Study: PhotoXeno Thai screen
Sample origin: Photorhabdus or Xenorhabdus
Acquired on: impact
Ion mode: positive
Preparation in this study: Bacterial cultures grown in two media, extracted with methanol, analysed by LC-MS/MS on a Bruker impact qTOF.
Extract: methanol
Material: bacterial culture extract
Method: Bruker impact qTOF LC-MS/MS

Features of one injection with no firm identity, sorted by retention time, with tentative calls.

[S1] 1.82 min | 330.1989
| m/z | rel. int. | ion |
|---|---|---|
| 98.0589 | 94 | C5H8NO+ |
| 101.0696 | 33 |  |
| 102.0534 | 32 |  |
| 110.0707 | 120 | C5H8N3+ |
| 116.0701 | 123 | C5H10NO2+ |
| 120.0796 | 163 |  |
| 121.0833 | 35 |  |
| 126.0542 | 40 | C6H8NO2+ |
| 128.1056 | 33 |  |
| 129.1030 | 63 | C6H13N2O+ |
| 130.0845 | 30 |  |
| 136.0736 | 33 |  |
| 141.1016 | 34 |  |
| 166.0874 | 54 |  |
| 183.1486 | 94 | C10H19N2O+ |
| 187.1447 | 37 |  |
| 199.1088 | 46 |  |
| 211.1453 | 48 | C11H19N2O2+ |
| 213.1231 | 193 | C10H17N2O3+ |
| 214.1264 | 55 |  |
| 217.1182 | 999 | C9H17N2O4+ |
| 218.1214 | 85 |  |
Assignment: [M+H]+ of C15H27N3O5; a weak lead is Ile-Pro-Thr, CCC(C)C(N)C(=O)N1CCCC1C(=O)NC(C(=O)O)C(C)O or something close to it. Estimated probability 0.50.

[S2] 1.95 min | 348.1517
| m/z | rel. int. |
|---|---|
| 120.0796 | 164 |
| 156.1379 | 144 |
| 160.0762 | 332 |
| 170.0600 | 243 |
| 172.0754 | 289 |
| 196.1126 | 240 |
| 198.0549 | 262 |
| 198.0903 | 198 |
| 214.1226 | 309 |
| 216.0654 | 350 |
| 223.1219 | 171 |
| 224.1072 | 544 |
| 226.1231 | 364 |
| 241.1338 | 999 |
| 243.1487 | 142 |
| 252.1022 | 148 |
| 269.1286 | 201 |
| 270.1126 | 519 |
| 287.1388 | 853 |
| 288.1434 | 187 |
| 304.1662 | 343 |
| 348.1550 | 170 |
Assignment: Reads as calcium adduct ion (CaC11H29N2O6Na+). Estimated probability 0.59.

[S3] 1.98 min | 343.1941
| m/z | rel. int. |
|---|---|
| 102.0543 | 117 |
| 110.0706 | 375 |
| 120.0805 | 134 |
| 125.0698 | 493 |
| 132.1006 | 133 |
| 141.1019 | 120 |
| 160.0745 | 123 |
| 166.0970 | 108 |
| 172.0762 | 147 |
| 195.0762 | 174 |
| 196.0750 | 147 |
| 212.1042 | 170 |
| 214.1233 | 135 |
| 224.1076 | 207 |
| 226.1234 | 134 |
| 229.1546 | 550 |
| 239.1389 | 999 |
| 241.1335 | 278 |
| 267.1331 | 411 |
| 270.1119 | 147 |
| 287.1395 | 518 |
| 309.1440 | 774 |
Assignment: Small ions: 102.0543 C4H8NO2+. Ranked ion formulas (unconfirmed): C15H27N4O5+ 0.15.

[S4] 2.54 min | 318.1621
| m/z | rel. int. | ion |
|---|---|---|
| 98.0585 | 260 | C5H8NO+ |
| 102.0537 | 647 | C4H8NO2+ |
| 110.0694 | 311 | C5H8N3+ |
| 116.0701 | 267 | C5H10NO2+ |
| 120.0800 | 961 |  |
| 121.0840 | 181 |  |
| 125.0697 | 456 | C6H9N2O+ |
| 129.1018 | 538 | C6H13N2O+ |
| 130.0499 | 488 | C5H8NO3+ |
| 130.0638 | 593 | C9H8N+ |
| 130.0854 | 333 | C6H12NO2+ |
| 142.0853 | 523 | C7H12NO2+ |
| 147.1118 | 559 | C6H15N2O2+ |
| 148.0593 | 422 | C5H10NO4+ |
| 153.1010 | 301 | C8H13N2O+ |
| 181.0973 | 219 | C9H13N2O2+ |
| 217.1317 | 193 |  |
| 227.1187 | 565 |  |
| 244.1653 | 393 | C11H22N3O3+ (loss of C2H2O3) |
| 255.1129 | 451 |  |
| 300.1704 | 999 |  |
| 301.1743 | 359 |  |
Assignment: Tentative composition C13H24N3O6+. Estimated probability 0.52.

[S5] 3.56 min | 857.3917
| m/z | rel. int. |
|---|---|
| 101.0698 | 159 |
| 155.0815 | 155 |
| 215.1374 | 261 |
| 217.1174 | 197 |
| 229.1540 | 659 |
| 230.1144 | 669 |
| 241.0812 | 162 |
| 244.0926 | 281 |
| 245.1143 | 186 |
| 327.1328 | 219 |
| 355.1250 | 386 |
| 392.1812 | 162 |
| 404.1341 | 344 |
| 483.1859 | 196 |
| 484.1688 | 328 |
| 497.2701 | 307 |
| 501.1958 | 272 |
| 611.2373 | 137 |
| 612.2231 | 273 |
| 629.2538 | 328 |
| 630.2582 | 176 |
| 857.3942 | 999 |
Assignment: Small ions: 101.0698 C4H9N2O+.

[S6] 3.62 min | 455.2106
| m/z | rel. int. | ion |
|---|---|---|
| 102.0543 | 94 | C4H8NO2+ |
| 110.0700 | 114 | C5H8N3+ |
| 116.0700 | 218 | C5H10NO2+ |
| 120.0792 | 73 |  |
| 127.0846 | 86 | C6H11N2O+ |
| 129.1020 | 210 | C6H13N2O+ |
| 136.0746 | 91 | C8H10NO+ |
| 147.0755 | 68 | C5H11N2O3+ |
| 155.0813 | 93 | C7H11N2O2+ |
| 167.0795 | 87 | C8H11N2O2+ |
| 169.1337 | 219 | C9H17N2O+ |
| 181.0967 | 999 | C9H13N2O2+ |
| 183.1485 | 183 | C10H19N2O+ |
| 197.1281 | 144 | C10H17N2O2+ |
| 211.1451 | 100 |  |
| 215.1390 | 905 | C10H19N2O3+ |
| 216.1416 | 127 |  |
| 229.1006 | 200 |  |
| 229.1546 | 555 | C11H21N2O3+ |
| 244.1293 | 136 |  |
| 281.1114 | 85 | C13H17N2O5+ |
| 344.1822 | 110 |  |
Assignment: C20H31N4O8+; most likely C20H30N4O8 as [M+H]+. No structure assigned. Estimated probability 0.84.
Ranked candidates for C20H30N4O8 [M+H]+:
  CC(C)C(NC(=O)C1CCCN1C(=O)C(CCC(=O)O)NC(=O)C1CCC(=O)N1)C(=O)O (in silico) 0.16
  none of these 0.84

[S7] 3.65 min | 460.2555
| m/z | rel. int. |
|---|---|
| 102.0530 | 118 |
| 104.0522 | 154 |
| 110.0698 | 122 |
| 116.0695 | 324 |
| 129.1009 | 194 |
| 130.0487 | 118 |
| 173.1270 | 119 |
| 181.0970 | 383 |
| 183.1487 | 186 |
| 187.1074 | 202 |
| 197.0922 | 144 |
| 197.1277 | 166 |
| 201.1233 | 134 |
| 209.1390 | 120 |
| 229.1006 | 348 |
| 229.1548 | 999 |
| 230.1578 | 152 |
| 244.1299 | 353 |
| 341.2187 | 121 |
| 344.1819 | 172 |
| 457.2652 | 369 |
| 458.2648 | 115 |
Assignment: Small ions: 116.0695 C5H10NO2+, 102.0530 C4H8NO2+.

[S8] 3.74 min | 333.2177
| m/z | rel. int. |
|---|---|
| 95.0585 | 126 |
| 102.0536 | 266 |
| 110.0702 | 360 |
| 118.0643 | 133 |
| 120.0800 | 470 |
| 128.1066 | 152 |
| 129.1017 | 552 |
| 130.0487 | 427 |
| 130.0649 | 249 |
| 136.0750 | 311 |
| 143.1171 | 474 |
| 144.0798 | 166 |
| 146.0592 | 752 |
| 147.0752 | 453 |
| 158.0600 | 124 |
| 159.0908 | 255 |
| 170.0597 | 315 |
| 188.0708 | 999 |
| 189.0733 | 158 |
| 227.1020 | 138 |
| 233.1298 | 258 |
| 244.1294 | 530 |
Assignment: Small ions: 102.0536 C4H8NO2+. Ranked ion formulas (unconfirmed): C16H33N2O3S+ 0.10.

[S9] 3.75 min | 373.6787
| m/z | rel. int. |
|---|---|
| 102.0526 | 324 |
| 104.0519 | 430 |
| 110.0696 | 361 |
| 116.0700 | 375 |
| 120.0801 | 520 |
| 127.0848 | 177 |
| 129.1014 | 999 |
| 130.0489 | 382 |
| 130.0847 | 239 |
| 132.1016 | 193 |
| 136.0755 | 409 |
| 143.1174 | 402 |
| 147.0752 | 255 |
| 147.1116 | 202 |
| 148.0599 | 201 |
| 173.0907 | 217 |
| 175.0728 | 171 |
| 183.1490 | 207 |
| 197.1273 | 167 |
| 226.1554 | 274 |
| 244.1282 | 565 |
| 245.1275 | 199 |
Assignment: Small ions: 116.0700 C5H10NO2+, 102.0526 C4H8NO2+.

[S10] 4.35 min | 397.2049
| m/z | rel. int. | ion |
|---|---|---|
| 110.0707 | 103 | C5H8N3+ |
| 112.0863 | 100 | C5H10N3+ |
| 115.0855 | 101 | C5H11N2O+ |
| 116.0702 | 111 | C5H10NO2+ |
| 120.0799 | 355 |  |
| 126.1015 | 176 | C6H12N3+ |
| 129.1011 | 180 | C6H13N2O+ |
| 136.0750 | 95 | C8H10NO+ |
| 139.0854 | 93 | C7H11N2O+ |
| 143.1175 | 144 | C7H15N2O+ |
| 166.0870 | 145 | C9H12NO2+ |
| 169.0613 | 107 | C7H9N2O3+ |
| 183.1493 | 285 | C10H19N2O+ |
| 211.1443 | 137 | C11H19N2O2+ |
| 229.1544 | 999 | C11H21N2O3+ |
| 230.1599 | 153 |  |
| 235.1080 | 96 |  |
| 266.1139 | 241 |  |
| 281.1131 | 292 | C13H17N2O5+ |
| 286.2081 | 134 |  |
| 351.2030 | 130 | C17H27N4O4+ (loss of CH2O2) |
| 395.2405 | 282 |  |
Assignment: C18H29N4O6+; most likely C18H28N4O6 as [M+H]+. No structure assigned. Estimated probability 0.89.

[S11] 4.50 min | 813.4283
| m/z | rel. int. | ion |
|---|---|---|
| 183.1491 | 346 | C10H19N2O+ |
| 187.0715 | 117 |  |
| 199.1079 | 94 | C9H15N2O3+ |
| 211.1440 | 448 | C11H19N2O2+ |
| 215.1394 | 67 |  |
| 217.1182 | 622 |  |
| 268.1656 | 63 |  |
| 286.1396 | 124 |  |
| 294.1812 | 205 |  |
| 312.1918 | 972 |  |
| 313.1949 | 149 |  |
| 318.1661 | 481 |  |
| 319.1694 | 70 |  |
| 383.1927 | 131 |  |
| 496.2762 | 118 |  |
| 498.2549 | 71 |  |
| 510.2916 | 66 |  |
| 528.3023 | 999 |  |
| 529.3047 | 252 |  |
| 597.3234 | 626 |  |
| 598.3260 | 167 |  |
| 813.4304 | 406 | C36H61N8O13+ (precursor) |
Assignment: C36H61N8O13+; most likely C36H60N8O13 as [M+H]+. No structure assigned. This scan alone may not settle the call. Estimated probability 0.87.

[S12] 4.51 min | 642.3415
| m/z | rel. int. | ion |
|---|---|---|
| 115.0855 | 158 | C5H11N2O+ |
| 120.0800 | 506 |  |
| 136.0750 | 733 | C8H10NO+ |
| 198.1239 | 153 |  |
| 203.0664 | 164 |  |
| 211.1434 | 88 | C11H19N2O2+ |
| 220.0925 | 194 |  |
| 226.1186 | 664 |  |
| 233.1647 | 519 | C14H21N2O+ |
| 261.1597 | 466 |  |
| 262.1632 | 89 |  |
| 278.1138 | 237 |  |
| 312.1553 | 111 |  |
| 355.1610 | 295 |  |
| 366.1295 | 129 | C16H20N3O7+ |
| 383.1566 | 205 | C16H23N4O7+ |
| 424.2217 | 98 |  |
| 455.2162 | 94 |  |
| 472.2401 | 999 |  |
| 473.2422 | 266 |  |
| 640.3662 | 96 |  |
| 642.3458 | 101 | C28H48N7O10+ (precursor) |
Assignment: C28H48N7O10+; most likely C28H47N7O10 as [M+H]+. No structure assigned. This scan alone may not settle the call. Estimated probability 0.89.

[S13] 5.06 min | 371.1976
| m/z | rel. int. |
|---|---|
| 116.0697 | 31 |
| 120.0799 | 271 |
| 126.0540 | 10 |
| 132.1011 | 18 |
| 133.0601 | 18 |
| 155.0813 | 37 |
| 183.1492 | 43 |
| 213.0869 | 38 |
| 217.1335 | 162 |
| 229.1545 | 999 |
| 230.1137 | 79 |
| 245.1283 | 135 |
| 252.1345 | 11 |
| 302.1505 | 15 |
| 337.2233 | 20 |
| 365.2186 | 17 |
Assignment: Ranked ion formulas (unconfirmed): C18H31N2O4S+ 0.13.

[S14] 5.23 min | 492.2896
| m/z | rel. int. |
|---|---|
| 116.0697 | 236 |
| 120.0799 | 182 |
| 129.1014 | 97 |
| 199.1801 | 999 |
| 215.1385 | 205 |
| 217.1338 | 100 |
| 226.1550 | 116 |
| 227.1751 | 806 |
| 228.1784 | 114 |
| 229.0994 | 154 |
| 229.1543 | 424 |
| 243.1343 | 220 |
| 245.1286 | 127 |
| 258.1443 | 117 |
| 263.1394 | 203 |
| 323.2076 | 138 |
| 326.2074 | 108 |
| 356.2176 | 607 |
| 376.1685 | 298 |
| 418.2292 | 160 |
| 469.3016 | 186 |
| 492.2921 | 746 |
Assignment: Small ions: 116.0697 C5H10NO2+.

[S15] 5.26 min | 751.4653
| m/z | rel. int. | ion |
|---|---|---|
| 120.0798 | 294 |  |
| 136.0748 | 344 | C8H10NO+ |
| 166.0862 | 257 | C9H12NO2+ |
| 169.1332 | 312 | C9H17N2O+ |
| 183.1487 | 199 | C10H19N2O+ |
| 197.1279 | 354 | C10H17N2O2+ |
| 201.1235 | 177 | C9H17N2O3+ |
| 209.0936 | 220 | C15H13O+ |
| 212.1033 | 520 |  |
| 229.1554 | 999 |  |
| 233.1284 | 384 |  |
| 244.1293 | 323 |  |
| 261.1229 | 362 |  |
| 263.1384 | 583 |  |
| 265.1558 | 222 |  |
| 326.1714 | 440 |  |
| 326.2065 | 579 |  |
| 345.1416 | 247 |  |
| 427.2560 | 434 |  |
| 440.2505 | 661 |  |
| 489.2339 | 595 |  |
| 732.3901 | 215 |  |
Assignment: Tentative composition C36H63N8O9+. This scan alone may not settle the call. Estimated probability 0.51.

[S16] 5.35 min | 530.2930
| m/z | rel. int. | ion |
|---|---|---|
| 116.0698 | 132 | C5H10NO2+ |
| 120.0801 | 214 |  |
| 127.0857 | 213 | C6H11N2O+ |
| 155.0812 | 348 | C7H11N2O2+ |
| 171.1491 | 243 | C9H19N2O+ |
| 183.1490 | 60 | C10H19N2O+ |
| 199.1443 | 372 | C10H19N2O2+ |
| 200.1467 | 64 |  |
| 211.1436 | 68 | C11H19N2O2+ |
| 215.1390 | 916 | C10H19N2O3+ |
| 216.1414 | 245 |  |
| 217.1335 | 204 | C13H17N2O+ |
| 229.1547 | 999 |  |
| 230.1144 | 74 |  |
| 230.1575 | 140 |  |
| 245.1288 | 163 |  |
| 286.1762 | 204 |  |
| 302.1497 | 77 | C16H20N3O3+ |
| 328.2233 | 122 |  |
| 337.2230 | 59 |  |
| 383.2278 | 300 |  |
| 530.2974 | 509 | C27H40N5O6+ (precursor) |
Assignment: C27H40N5O6+; most likely C27H39N5O6 as [M+H]+. No structure assigned. This scan alone may not settle the call. Estimated probability 0.89.
Ranked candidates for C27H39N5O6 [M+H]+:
  CCC(C)C(NC(=O)C1CCCN1C(=O)CNC(=O)C1CCCN1C(=O)C(N)Cc1ccccc1)C(=O)O 0.26
  CC(C)CC(NC(=O)C1CCCN1C(=O)CNC(=O)C1CCCN1C(=O)C(N)Cc1ccccc1)C(=O)O (in silico) 0.05
  none of these 0.69

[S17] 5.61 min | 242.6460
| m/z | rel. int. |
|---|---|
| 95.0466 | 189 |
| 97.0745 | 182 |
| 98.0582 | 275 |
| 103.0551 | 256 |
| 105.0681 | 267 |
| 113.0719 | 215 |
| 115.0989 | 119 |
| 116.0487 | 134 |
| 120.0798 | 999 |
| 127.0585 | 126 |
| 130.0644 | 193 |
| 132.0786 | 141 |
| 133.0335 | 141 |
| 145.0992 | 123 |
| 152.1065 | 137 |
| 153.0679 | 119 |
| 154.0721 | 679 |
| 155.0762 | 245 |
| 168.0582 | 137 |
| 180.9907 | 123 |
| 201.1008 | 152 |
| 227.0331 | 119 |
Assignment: No annotation.

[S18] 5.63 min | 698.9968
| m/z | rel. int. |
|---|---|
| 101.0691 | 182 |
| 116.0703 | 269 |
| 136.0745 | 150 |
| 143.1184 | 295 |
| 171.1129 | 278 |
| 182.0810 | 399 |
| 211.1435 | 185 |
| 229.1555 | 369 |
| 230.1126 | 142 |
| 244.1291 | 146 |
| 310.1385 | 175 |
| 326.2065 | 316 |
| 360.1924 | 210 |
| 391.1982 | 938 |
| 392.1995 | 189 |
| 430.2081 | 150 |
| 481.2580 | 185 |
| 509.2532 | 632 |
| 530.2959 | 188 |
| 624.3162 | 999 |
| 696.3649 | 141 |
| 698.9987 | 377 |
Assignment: Small ions: 116.0703 C5H10NO2+, 101.0691 C4H9N2O+.

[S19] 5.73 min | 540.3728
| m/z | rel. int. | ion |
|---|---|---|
| 110.0706 | 78 | C5H8N3+ |
| 116.0694 | 251 | C5H10NO2+ |
| 120.0798 | 354 |  |
| 129.1026 | 107 | C6H13N2O+ |
| 169.1343 | 88 | C9H17N2O+ |
| 183.1486 | 111 | C10H19N2O+ |
| 185.1649 | 109 | C10H21N2O+ |
| 195.1079 | 71 | C5H15N4O4+ |
| 211.1441 | 160 | C11H19N2O2+ |
| 213.1241 | 102 |  |
| 213.1582 | 131 | C11H21N2O2+ |
| 215.1388 | 999 | C10H19N2O3+ |
| 216.1436 | 107 |  |
| 229.1540 | 296 | C11H21N2O3+ |
| 240.1324 | 120 | C11H18N3O3+ |
| 240.1959 | 128 | C14H26NO2+ |
| 250.1437 | 78 | C14H20NO3+ |
| 263.1397 | 70 |  |
| 300.1890 | 80 |  |
| 328.2235 | 138 | C16H30N3O4+ |
| 378.7278 | 110 |  |
| 427.2551 | 72 | C20H35N4O6+ |
Assignment: C27H50N5O6+; most likely C27H49N5O6 as [M+H]+. No structure assigned. Estimated probability 0.89.

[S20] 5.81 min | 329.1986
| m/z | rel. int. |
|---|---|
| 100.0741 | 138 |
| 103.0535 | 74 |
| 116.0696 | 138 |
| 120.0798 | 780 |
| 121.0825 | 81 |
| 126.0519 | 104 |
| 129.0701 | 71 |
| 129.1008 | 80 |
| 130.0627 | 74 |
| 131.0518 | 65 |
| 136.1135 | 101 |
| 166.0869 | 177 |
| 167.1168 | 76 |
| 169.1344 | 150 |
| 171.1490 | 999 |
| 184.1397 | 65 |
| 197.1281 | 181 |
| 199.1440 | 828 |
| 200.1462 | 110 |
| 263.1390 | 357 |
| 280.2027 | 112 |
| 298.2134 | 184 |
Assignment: Small ions: 169.1344 C9H17N2O+, 116.0696 C5H10NO2+.

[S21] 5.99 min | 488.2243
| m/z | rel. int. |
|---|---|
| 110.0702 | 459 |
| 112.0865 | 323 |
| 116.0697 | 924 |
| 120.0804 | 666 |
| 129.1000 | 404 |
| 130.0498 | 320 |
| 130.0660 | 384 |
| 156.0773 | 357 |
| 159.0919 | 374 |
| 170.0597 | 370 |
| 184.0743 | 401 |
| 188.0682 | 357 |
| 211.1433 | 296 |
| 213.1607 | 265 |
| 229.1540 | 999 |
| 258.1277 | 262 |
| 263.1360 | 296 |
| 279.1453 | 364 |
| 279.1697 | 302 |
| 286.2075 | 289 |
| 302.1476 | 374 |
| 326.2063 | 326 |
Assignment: Small ions: 116.0697 C5H10NO2+.

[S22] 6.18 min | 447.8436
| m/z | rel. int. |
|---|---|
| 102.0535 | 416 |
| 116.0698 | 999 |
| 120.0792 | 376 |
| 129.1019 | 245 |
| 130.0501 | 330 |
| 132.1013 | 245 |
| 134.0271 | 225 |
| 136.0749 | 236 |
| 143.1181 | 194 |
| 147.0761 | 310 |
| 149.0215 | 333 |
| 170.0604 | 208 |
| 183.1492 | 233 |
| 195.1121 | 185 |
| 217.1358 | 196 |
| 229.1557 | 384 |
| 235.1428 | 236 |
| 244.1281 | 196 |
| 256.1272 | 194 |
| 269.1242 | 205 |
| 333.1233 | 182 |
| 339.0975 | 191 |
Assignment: Small ions: 116.0698 C5H10NO2+, 102.0535 C4H8NO2+.
